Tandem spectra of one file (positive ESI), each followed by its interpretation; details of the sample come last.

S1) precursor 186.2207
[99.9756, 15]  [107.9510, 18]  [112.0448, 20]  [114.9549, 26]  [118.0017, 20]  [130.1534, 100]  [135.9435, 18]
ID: Best ion formula, uncertain: C12H28N+. Some main peaks are unassigned, so the spectrum may be mixed. Observed at 659 s.

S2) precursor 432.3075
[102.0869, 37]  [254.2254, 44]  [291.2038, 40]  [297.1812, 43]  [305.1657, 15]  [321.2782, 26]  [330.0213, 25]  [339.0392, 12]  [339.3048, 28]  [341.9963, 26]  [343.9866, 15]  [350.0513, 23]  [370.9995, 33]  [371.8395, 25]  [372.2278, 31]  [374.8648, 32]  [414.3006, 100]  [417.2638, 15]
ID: Best ion formula, uncertain: C26H42NO4+. Some main peaks are unassigned, so the spectrum may be mixed. Observed at 695 s.

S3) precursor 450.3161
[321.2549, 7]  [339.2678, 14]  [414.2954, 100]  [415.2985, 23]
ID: Ion C26H44NO5+, likely [M+H]+ of C26H43NO5; structure open. This scan alone may not settle the call. Confidence 0.83. Observed at 698 s.
Ranked candidates for C26H43NO5 [M+H]+: glycodeoxycholic acid, CC(CCC(=O)NCC(=O)O)C1CCC2C3CCC4CC(O)CCC4(C)C3CC(O)C12C: 0.19; Glycohyodeoxycholic acid, CC(CCC(=O)NCC(=O)O)C1CCC2C3CC(O)C4CC(O)CCC4(C)C3CCC12C: 0.04; other: 0.77
Fragment ions: m/z 321.2549 C24H33+; m/z 339.2678 C24H35O+; m/z 414.2954 C26H40NO3+

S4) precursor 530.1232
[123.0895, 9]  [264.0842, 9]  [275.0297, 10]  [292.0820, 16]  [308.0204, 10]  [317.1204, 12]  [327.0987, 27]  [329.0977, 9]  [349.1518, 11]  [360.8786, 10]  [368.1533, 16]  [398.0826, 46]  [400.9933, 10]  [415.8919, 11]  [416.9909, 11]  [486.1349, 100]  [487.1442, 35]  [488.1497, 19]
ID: Neutral losses: CO2 to 486.1349, C5H8O4 to 398.0826. Observed at 710 s.

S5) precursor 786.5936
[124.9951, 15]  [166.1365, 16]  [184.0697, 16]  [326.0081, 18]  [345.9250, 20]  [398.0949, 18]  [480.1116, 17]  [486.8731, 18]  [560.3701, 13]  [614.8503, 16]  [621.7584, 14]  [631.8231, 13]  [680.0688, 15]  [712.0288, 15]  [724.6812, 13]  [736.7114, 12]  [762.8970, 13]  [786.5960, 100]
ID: Best ion formula, uncertain: C44H85NO8P+. Observed at 714 s.

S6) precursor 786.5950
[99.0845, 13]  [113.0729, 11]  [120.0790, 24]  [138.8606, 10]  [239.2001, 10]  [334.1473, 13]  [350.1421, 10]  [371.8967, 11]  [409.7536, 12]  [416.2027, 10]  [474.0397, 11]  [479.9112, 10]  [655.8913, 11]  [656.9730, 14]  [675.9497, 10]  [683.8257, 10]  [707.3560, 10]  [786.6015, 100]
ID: Best ion formula, uncertain: C44H85NO8P+. This scan alone may not settle the call. Observed at 746 s.

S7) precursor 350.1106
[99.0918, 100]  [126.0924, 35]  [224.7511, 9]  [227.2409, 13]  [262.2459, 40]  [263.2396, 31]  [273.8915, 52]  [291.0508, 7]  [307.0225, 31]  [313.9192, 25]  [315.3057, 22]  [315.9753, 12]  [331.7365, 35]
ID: Small ions: 126.0924 C7H12NO+, 99.0918 C5H11N2+. Observed at 755 s.

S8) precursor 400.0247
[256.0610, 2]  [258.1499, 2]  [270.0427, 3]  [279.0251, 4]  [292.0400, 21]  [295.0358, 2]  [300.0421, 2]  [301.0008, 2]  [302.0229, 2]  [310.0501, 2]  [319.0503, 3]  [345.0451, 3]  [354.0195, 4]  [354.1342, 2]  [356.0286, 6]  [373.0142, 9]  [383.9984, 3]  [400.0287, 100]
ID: Neutral losses: HCN to 373.0142, CH2O2 to 354.0195. Observed at 765 s.

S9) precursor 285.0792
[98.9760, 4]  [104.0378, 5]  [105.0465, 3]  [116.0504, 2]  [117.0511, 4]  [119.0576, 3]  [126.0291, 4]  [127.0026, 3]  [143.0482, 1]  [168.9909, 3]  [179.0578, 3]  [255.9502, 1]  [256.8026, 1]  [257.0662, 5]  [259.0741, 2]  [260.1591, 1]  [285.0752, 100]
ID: The ion is C16H14ClN2O+. This scan alone may not settle the call. Observed at 765 s.

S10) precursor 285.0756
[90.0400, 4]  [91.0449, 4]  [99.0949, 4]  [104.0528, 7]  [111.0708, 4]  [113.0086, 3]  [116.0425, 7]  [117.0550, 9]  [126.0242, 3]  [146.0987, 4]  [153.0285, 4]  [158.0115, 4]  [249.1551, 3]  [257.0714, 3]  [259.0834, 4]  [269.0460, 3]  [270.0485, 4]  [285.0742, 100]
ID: Unknown. Observed at 767 s.

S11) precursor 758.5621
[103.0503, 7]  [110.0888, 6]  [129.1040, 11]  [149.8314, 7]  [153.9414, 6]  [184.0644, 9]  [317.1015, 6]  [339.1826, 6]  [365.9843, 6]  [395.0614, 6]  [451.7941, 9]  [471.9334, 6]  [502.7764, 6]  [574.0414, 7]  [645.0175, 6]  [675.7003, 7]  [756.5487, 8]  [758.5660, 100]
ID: Best ion formula, uncertain: C42H81NO8P+. This scan alone may not settle the call. Observed at 782 s.

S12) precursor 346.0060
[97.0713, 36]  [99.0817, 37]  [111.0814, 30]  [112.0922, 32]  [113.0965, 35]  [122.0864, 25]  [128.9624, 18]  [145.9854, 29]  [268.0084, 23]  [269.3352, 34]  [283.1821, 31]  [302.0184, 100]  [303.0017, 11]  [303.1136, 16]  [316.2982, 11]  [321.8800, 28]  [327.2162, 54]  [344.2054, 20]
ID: Neutral losses: HNCO to 303.0017, CO2 to 302.0184. Small ions: 111.0814 C7H11O+, 99.0817 C6H11O+. Observed at 782 s.

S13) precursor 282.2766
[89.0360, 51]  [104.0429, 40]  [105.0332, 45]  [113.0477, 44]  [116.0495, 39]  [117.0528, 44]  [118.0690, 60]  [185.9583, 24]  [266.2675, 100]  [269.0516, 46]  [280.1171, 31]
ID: No confident match or formula. Observed at 808 s.

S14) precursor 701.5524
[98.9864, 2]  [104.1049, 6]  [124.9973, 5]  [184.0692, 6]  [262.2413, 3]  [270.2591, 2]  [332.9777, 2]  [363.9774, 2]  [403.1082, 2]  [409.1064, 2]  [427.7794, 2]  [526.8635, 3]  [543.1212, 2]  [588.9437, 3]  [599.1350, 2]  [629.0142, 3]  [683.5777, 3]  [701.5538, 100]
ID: Best ion formula, uncertain: C39H78N2O6P+. This scan alone may not settle the call. Observed at 811 s.

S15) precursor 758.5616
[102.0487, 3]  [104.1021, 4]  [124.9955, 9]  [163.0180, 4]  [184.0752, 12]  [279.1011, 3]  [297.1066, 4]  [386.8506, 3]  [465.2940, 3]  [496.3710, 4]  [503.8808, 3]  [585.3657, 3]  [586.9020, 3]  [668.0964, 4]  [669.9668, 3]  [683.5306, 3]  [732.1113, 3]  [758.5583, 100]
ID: Best ion formula, uncertain: C42H81NO8P+. This scan alone may not settle the call. Observed at 812 s.

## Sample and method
Species: Homo sapiens
Acquired on: micrOTOF-Q II
Preparation in this study: Venous blood extracted with acetonitrile-methanol (1:1); reverse phase C18 LC, electrospray positive mode on a micrOTOF-Q II.
Sample: clinical group: COVID-19 (SARS-CoV-2), hospitalized; extract: acetonitrile-methanol (1:1); material: blood; method: reverse phase C18, ESI positive, micrOTOF-Q II
Title: Randomized clinical trial for the treatment of moderate to severe cases of the disease caused by the new coronavirus-2019 with chloroquine and placebo versus chloroquine and colchicine
Accession: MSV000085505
